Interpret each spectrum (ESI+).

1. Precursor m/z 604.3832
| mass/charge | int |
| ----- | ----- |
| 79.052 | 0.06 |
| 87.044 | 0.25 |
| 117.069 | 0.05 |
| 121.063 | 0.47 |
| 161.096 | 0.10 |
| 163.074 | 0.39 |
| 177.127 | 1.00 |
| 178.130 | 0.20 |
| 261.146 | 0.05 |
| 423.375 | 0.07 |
Tentatively Cc1cc(CCC(=O)OCCOCCOCCOC(=O)CCc2cc(C)c(O)c(C(C)(C)C)c2)cc(C(C)(C)C)c1O (C34H50O8, [M+NH4]+). Likely class: Benzene and substituted derivatives. This scan alone may not settle the call. Eluted at 12.9 min.
Candidates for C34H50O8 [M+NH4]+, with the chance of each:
- 64% Cc1cc(CCC(=O)OCCOCCOCCOC(=O)CCc2cc(C)c(O)c(C(C)(C)C)c2)cc(C(C)(C)C)c1O
- 3% Cc1cc(O)c(C(C)(C)C)cc1CCC(=O)OCCOCCOCCOC(=O)CCc1cc(C(C)(C)C)c(O)cc1C
- 3% CCCCc1cc(CCC(=O)OCCOCCOCCOC(=O)CCc2cc(C)c(O)c(CCCC)c2)cc(C)c1O
- 30% other
Annotated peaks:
- 177.127: C12H17O+
- 161.096: C11H13O+
- 87.044: C4H7O2+

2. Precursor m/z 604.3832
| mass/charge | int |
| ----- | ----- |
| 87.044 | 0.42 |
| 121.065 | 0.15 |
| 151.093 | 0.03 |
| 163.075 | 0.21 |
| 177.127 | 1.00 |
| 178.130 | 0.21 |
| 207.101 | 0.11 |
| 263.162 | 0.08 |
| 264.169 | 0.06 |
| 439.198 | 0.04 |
Tentatively Cc1cc(CCC(=O)OCCOCCOCCOC(=O)CCc2cc(C)c(O)c(C(C)(C)C)c2)cc(C(C)(C)C)c1O (C34H50O8, [M+NH4]+). Likely class: Benzene and substituted derivatives. Eluted at 13.0 min.
Candidates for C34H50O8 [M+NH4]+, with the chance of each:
- 69% Cc1cc(CCC(=O)OCCOCCOCCOC(=O)CCc2cc(C)c(O)c(C(C)(C)C)c2)cc(C(C)(C)C)c1O
- 3% Cc1cc(CCC(=O)OCCOCCOCCOC(=O)CCc2cc(C)c(O)c(C(C)(C)C)c2)cc(CC(C)C)c1O
- 28% other
Annotated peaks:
- 207.101: C12H15O3+
- 177.127: C12H17O+
- 163.075: C10H11O2+
- 121.065: C8H9O+
- 87.044: C4H7O2+

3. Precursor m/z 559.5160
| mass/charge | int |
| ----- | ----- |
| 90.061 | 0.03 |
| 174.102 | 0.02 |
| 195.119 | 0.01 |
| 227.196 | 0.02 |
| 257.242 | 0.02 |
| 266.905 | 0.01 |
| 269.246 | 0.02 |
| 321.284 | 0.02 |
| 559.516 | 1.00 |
The ion is C34H68N2NaO2+. Another ion of the same compound would help confirm this. Eluted at 13.0 min.

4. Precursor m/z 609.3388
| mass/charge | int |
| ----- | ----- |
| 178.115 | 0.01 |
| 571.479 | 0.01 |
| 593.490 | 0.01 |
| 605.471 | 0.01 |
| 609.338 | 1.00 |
Tentative composition C34H50NaO8+. This scan alone may not settle the call. Eluted at 13.0 min.

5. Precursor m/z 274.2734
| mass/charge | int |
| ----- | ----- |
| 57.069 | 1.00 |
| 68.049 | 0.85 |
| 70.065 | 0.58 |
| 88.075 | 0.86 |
[M+H]+ of C16H35NO2; a weak lead is Lauryldiethanolamine, CCCCCCCCCCCCN(CCO)CCO or something close to it. Likely class: Organonitrogen compounds. Eluted at 12.9 min.
Candidates, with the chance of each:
- 58% Lauryldiethanolamine, CCCCCCCCCCCCN(CCO)CCO as [M+H]+
- 11% Palmitic acid, CCCCCCCCCCCCCCCC(=O)O as [M+NH4]+
- 4% 2-[2-hydroxyethyl(10-methylundecyl)amino]ethanol, CC(C)CCCCCCCCCN(CCO)CCO as [M+H]+
- 27% other
Annotated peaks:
- 88.075: C4H10NO+ (C12H26O lost)
- 70.065: C4H8N+
- 68.049: C4H6N+
- 57.069: C4H9+

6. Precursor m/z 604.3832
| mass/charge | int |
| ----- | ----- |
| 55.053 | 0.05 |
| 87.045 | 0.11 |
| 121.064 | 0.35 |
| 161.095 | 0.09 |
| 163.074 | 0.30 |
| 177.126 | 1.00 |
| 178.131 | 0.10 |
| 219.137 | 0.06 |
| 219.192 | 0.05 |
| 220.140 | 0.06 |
The ion is C34H54NO8+. This scan alone may not settle the call. Eluted at 12.9 min.

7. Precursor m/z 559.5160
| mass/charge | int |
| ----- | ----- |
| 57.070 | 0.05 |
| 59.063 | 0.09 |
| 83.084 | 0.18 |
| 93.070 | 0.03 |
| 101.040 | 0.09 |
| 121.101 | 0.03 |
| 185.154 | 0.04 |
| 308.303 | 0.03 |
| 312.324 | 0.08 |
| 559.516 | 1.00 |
Tentative composition C34H68N2NaO2+. Another ion of the same compound would help confirm this. Eluted at 13.0 min.

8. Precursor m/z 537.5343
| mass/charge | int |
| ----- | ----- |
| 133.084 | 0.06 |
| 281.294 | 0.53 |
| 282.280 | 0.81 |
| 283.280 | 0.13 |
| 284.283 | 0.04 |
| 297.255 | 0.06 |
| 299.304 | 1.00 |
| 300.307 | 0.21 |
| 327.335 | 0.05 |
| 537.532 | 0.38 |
[M+H]+ of C34H68N2O2; a weak lead is N-[2-(hexadecanoylamino)ethyl]hexadecanamide, CCCCCCCCCCCCCCCC(=O)NCCNC(=O)CCCCCCCCCCCCCCC or something close to it. Likely class: Fatty Acyls. Eluted at 13.0 min.
Candidates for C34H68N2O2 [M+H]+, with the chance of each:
- 66% N-[2-(hexadecanoylamino)ethyl]hexadecanamide, CCCCCCCCCCCCCCCC(=O)NCCNC(=O)CCCCCCCCCCCCCCC
- 34% other
Annotated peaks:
- 537.532: C34H69N2O2+ precursor
- 327.335: C20H43N2O+
- 299.304: C18H39N2O+
- 297.255: C17H33N2O2+
- 282.280: C18H36NO+
- 281.294: C18H37N2+

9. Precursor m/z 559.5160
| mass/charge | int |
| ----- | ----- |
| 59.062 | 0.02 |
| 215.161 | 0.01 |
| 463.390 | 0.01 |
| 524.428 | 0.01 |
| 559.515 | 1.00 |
The ion is C34H68N2NaO2+. Another ion of the same compound would help confirm this. Eluted at 13.0 min.

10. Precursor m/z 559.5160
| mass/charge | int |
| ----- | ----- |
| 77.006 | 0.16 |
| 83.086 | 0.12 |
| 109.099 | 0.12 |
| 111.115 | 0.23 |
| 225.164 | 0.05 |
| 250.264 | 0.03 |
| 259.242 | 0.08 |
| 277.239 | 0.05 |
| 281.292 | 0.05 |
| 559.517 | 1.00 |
Tentative composition C34H68N2NaO2+. Another ion of the same compound would help confirm this. Eluted at 13.0 min.

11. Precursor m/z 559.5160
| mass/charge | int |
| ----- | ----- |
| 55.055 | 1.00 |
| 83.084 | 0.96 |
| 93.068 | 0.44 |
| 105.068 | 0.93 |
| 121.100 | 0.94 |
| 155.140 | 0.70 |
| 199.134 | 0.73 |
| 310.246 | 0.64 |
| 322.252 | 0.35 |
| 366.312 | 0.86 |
Tentative composition C34H68N2NaO2+. Another ion of the same compound would help confirm this. Eluted at 13.0 min.

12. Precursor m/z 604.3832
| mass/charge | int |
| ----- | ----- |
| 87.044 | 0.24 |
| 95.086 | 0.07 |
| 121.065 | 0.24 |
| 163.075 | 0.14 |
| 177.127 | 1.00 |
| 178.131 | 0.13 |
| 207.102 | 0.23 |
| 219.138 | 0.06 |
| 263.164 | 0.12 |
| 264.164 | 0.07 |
Likely Cc1cc(CCC(=O)OCCOCCOCCOC(=O)CCc2cc(C)c(O)c(C(C)(C)C)c2)cc(C(C)(C)C)c1O (C34H50O8, [M+NH4]+). Likely class: Benzene and substituted derivatives. Eluted at 13.1 min.
Candidates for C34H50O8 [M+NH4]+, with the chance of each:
- 84% Cc1cc(CCC(=O)OCCOCCOCCOC(=O)CCc2cc(C)c(O)c(C(C)(C)C)c2)cc(C(C)(C)C)c1O
- 16% other
Annotated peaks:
- 263.164: C16H23O3+
- 219.138: C14H19O2+
- 207.102: C12H15O3+
- 177.127: C12H17O+
- 163.075: C10H11O2+
- 121.065: C8H9O+
- 95.086: C7H11+
- 87.044: C4H7O2+

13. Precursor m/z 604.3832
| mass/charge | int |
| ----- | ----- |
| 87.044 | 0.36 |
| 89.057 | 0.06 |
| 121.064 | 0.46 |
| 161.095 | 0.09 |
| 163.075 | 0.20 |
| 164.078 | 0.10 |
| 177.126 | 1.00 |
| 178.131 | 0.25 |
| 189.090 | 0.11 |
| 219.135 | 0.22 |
The ion is C34H54NO8+. This scan alone may not settle the call. Eluted at 13.0 min.

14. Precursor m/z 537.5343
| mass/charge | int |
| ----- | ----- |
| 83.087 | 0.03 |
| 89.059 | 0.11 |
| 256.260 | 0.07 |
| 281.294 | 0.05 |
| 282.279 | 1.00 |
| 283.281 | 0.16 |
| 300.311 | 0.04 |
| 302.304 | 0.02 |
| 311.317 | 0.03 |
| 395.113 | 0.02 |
[M+H]+ of C34H68N2O2; a weak lead is N-[2-(hexadecanoylamino)ethyl]hexadecanamide, CCCCCCCCCCCCCCCC(=O)NCCNC(=O)CCCCCCCCCCCCCCC or something close to it. Likely class: Fatty Acyls. Eluted at 13.1 min.
Candidates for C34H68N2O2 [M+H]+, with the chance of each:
- 64% N-[2-(hexadecanoylamino)ethyl]hexadecanamide, CCCCCCCCCCCCCCCC(=O)NCCNC(=O)CCCCCCCCCCCCCCC
- 36% other
Annotated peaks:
- 282.279: C18H36NO+
- 281.294: C18H37N2+

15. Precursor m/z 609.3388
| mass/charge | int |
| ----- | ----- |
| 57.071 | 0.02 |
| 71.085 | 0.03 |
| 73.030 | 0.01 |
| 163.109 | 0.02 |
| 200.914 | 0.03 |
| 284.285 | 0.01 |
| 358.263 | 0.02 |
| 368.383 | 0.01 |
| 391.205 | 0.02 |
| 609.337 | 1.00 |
Tentative composition C34H50NaO8+. This scan alone may not settle the call. Eluted at 13.0 min.
Annotated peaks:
- 609.337: C34H50NaO8+ precursor
- 163.109: C9H16NaO+
- 71.085: C5H11+
- 57.071: C4H9+

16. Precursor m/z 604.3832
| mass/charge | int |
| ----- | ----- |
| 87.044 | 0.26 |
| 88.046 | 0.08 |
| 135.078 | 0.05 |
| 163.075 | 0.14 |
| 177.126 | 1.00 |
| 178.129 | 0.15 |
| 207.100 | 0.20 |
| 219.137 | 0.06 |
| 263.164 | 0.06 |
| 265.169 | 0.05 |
Tentative composition C34H54NO8+. This scan alone may not settle the call. Eluted at 12.9 min.

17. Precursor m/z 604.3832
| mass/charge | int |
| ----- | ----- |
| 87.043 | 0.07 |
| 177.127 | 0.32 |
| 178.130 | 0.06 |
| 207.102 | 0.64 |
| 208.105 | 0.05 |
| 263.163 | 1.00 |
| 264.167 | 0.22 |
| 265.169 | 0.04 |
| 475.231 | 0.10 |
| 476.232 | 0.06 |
Likely Cc1cc(CCC(=O)OCCOCCOCCOC(=O)CCc2cc(C)c(O)c(C(C)(C)C)c2)cc(C(C)(C)C)c1O (C34H50O8, [M+NH4]+). Likely class: Benzene and substituted derivatives. Eluted at 12.9 min.
Candidates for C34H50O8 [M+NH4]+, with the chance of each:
- 73% Cc1cc(CCC(=O)OCCOCCOCCOC(=O)CCc2cc(C)c(O)c(C(C)(C)C)c2)cc(C(C)(C)C)c1O
- 5% Cc1cc(O)c(C(C)(C)C)cc1CCC(=O)OCCOCCOCCOC(=O)CCc1cc(C(C)(C)C)c(O)cc1C
- 22% other
Annotated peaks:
- 475.231: C26H35O8+ (C8H19N lost)
- 263.163: C16H23O3+
- 207.102: C12H15O3+
- 177.127: C12H17O+
- 87.043: C4H7O2+

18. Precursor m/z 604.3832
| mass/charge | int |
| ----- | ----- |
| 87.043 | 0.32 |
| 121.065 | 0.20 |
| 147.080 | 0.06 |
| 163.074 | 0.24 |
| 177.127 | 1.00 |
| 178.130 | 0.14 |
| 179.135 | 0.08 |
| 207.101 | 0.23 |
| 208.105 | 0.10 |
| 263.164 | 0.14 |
Tentatively Cc1cc(CCC(=O)OCCOCCOCCOC(=O)CCc2cc(C)c(O)c(C(C)(C)C)c2)cc(C(C)(C)C)c1O (C34H50O8, [M+NH4]+). Likely class: Benzene and substituted derivatives. This scan alone may not settle the call. Eluted at 12.9 min.
Candidates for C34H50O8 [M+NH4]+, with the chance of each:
- 69% Cc1cc(CCC(=O)OCCOCCOCCOC(=O)CCc2cc(C)c(O)c(C(C)(C)C)c2)cc(C(C)(C)C)c1O
- 4% Cc1cc(O)c(C(C)(C)C)cc1CCC(=O)OCCOCCOCCOC(=O)CCc1cc(C(C)(C)C)c(O)cc1C
- 27% other
Annotated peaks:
- 263.164: C16H23O3+
- 207.101: C12H15O3+
- 177.127: C12H17O+
- 147.080: C10H11O+
- 121.065: C8H9O+

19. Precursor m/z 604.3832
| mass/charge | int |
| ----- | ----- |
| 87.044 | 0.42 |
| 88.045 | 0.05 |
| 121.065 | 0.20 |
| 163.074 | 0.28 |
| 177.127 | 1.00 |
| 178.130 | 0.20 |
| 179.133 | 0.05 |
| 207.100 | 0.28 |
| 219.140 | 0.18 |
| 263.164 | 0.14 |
Tentatively Cc1cc(CCC(=O)OCCOCCOCCOC(=O)CCc2cc(C)c(O)c(C(C)(C)C)c2)cc(C(C)(C)C)c1O (C34H50O8, [M+NH4]+). Likely class: Benzene and substituted derivatives. This scan alone may not settle the call. Eluted at 12.9 min.
Candidates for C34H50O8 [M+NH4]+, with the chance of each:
- 62% Cc1cc(CCC(=O)OCCOCCOCCOC(=O)CCc2cc(C)c(O)c(C(C)(C)C)c2)cc(C(C)(C)C)c1O
- 38% other
Annotated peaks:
- 263.164: C16H23O3+
- 177.127: C12H17O+
- 121.065: C8H9O+
- 87.044: C4H7O2+

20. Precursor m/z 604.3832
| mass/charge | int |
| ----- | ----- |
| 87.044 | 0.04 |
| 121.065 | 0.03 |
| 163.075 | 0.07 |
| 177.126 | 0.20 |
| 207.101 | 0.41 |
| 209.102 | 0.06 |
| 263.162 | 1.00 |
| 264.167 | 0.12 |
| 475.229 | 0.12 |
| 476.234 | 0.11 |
Tentative composition C34H54NO8+. This scan alone may not settle the call. Eluted at 12.9 min.

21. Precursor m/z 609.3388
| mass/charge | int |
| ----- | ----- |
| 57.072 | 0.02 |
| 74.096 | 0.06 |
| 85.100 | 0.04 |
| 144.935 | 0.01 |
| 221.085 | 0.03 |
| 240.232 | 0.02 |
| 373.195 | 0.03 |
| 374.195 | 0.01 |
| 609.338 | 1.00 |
Tentative composition C34H50NaO8+. This scan alone may not settle the call. Eluted at 12.9 min.

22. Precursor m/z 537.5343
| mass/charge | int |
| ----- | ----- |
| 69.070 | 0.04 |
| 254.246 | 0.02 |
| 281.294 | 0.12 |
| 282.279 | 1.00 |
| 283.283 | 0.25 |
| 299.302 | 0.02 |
[M+H]+ of C34H68N2O2; a weak lead is N-[2-(hexadecanoylamino)ethyl]hexadecanamide, CCCCCCCCCCCCCCCC(=O)NCCNC(=O)CCCCCCCCCCCCCCC or something close to it. Likely class: Fatty Acyls. Eluted at 13.0 min.
Candidates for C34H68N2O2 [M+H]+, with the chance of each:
- 66% N-[2-(hexadecanoylamino)ethyl]hexadecanamide, CCCCCCCCCCCCCCCC(=O)NCCNC(=O)CCCCCCCCCCCCCCC
- 34% other
Annotated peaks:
- 282.279: C18H36NO+
- 281.294: C18H37N2+

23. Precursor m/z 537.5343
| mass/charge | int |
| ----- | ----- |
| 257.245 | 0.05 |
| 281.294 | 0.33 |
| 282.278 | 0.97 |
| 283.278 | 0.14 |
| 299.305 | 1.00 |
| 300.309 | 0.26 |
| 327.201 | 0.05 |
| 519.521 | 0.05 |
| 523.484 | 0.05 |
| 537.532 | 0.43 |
[M+H]+ of C34H68N2O2; a weak lead is N-[2-(hexadecanoylamino)ethyl]hexadecanamide, CCCCCCCCCCCCCCCC(=O)NCCNC(=O)CCCCCCCCCCCCCCC or something close to it. Likely class: Fatty Acyls. This scan alone may not settle the call. Eluted at 13.0 min.
Candidates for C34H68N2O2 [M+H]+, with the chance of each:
- 63% N-[2-(hexadecanoylamino)ethyl]hexadecanamide, CCCCCCCCCCCCCCCC(=O)NCCNC(=O)CCCCCCCCCCCCCCC
- 37% other
Annotated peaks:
- 537.532: C34H69N2O2+ precursor
- 299.305: C18H39N2O+
- 282.278: C18H36NO+
- 281.294: C18H37N2+

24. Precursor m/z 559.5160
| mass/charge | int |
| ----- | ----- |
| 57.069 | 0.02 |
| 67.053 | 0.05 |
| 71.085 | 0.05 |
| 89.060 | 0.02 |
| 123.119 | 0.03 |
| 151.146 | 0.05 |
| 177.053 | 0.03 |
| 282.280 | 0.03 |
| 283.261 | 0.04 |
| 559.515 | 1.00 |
Tentative composition C34H68N2NaO2+. Another ion of the same compound would help confirm this. Eluted at 12.9 min.
Annotated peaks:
- 559.515: C34H68N2NaO2+ precursor
- 282.280: C18H36NO+
- 71.085: C5H11+
- 57.069: C4H9+

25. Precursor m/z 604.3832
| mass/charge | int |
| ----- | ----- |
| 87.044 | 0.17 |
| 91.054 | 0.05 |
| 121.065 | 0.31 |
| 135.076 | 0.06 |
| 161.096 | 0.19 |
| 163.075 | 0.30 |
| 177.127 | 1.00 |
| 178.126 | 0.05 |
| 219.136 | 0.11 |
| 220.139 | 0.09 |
Likely Cc1cc(CCC(=O)OCCOCCOCCOC(=O)CCc2cc(C)c(O)c(C(C)(C)C)c2)cc(C(C)(C)C)c1O (C34H50O8, [M+NH4]+). Likely class: Benzene and substituted derivatives. Eluted at 13.1 min.
Candidates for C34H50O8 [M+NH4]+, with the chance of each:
- 70% Cc1cc(CCC(=O)OCCOCCOCCOC(=O)CCc2cc(C)c(O)c(C(C)(C)C)c2)cc(C(C)(C)C)c1O
- 3% Cc1cc(CCC(=O)OCCOCCOCCOC(=O)CCc2cc(C)c(O)c(C(C)(C)C)c2)cc(CC(C)C)c1O
- 27% other
Annotated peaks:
- 177.127: C12H17O+
- 163.075: C10H11O2+
- 161.096: C11H13O+
- 121.065: C8H9O+
- 91.054: C7H7+ benzyl/tropylium
- 87.044: C4H7O2+

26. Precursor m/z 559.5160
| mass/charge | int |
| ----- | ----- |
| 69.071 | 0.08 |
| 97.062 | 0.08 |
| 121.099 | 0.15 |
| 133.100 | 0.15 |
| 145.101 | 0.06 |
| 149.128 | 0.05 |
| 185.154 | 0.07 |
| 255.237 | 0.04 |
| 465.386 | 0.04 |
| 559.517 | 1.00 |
Likely formula C34H68N2O2 ([M+Na]+, ion C34H68N2NaO2+). Another ion of the same compound would help confirm this. Eluted at 13.0 min.
Annotated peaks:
- 559.517: C34H68N2NaO2+ precursor
- 185.154: C11H21O2+
- 149.128: C6H17N2O2+
- 145.101: C11H13+
- 133.100: C10H13+
- 97.062: C4H10NaO+
- 69.071: C5H9+

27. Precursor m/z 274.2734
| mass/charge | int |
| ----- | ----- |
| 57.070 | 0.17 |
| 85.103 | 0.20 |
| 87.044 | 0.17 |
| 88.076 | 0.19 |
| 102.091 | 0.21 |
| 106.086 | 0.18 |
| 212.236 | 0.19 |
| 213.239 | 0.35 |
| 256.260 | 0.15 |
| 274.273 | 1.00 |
The ion is C16H36NO2+. Eluted at 13.0 min.

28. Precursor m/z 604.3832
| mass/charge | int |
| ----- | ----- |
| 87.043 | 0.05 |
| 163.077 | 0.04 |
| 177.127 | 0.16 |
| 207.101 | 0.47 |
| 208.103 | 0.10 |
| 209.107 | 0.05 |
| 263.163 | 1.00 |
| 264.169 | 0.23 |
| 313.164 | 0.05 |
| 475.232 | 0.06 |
Likely Cc1cc(CCC(=O)OCCOCCOCCOC(=O)CCc2cc(C)c(O)c(C(C)(C)C)c2)cc(C(C)(C)C)c1O (C34H50O8, [M+NH4]+). Likely class: Benzene and substituted derivatives. Eluted at 13.0 min.
Candidates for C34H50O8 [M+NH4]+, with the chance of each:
- 74% Cc1cc(CCC(=O)OCCOCCOCCOC(=O)CCc2cc(C)c(O)c(C(C)(C)C)c2)cc(C(C)(C)C)c1O
- 5% Cc1cc(O)c(C(C)(C)C)cc1CCC(=O)OCCOCCOCCOC(=O)CCc1cc(C(C)(C)C)c(O)cc1C
- 21% other
Annotated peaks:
- 475.232: C26H35O8+ (C8H19N lost)
- 313.164: C16H25O6+
- 263.163: C16H23O3+
- 207.101: C12H15O3+
- 177.127: C12H17O+

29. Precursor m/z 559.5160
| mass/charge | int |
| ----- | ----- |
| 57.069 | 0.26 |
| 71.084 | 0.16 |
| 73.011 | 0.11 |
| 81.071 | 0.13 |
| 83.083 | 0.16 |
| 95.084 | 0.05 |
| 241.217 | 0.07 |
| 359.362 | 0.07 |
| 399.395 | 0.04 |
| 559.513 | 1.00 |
The ion is C34H68N2NaO2+. Another ion of the same compound would help confirm this. Eluted at 13.1 min.

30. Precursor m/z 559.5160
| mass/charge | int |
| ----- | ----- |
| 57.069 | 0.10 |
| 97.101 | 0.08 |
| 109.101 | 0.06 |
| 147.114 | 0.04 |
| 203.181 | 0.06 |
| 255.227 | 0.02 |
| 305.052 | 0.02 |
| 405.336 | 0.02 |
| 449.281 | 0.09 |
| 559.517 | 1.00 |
[M+Na]+ of C34H68N2O2; a weak lead is N-[2-(hexadecanoylamino)ethyl]hexadecanamide, CCCCCCCCCCCCCCCC(=O)NCCNC(=O)CCCCCCCCCCCCCCC or something close to it. Another ion of the same compound would help confirm this. Eluted at 12.9 min.
Annotated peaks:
- 559.517: C34H68N2NaO2+ precursor
- 109.101: C8H13+
- 97.101: C7H13+
- 57.069: C4H9+

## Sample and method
Species: Tunicata
Mass spectrometer: 6545 Q-TOF LC/MS
Preparation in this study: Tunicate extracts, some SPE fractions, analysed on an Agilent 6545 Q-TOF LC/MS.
Material: tunicate
Method: Agilent 6545 Q-TOF LC/MS
Title: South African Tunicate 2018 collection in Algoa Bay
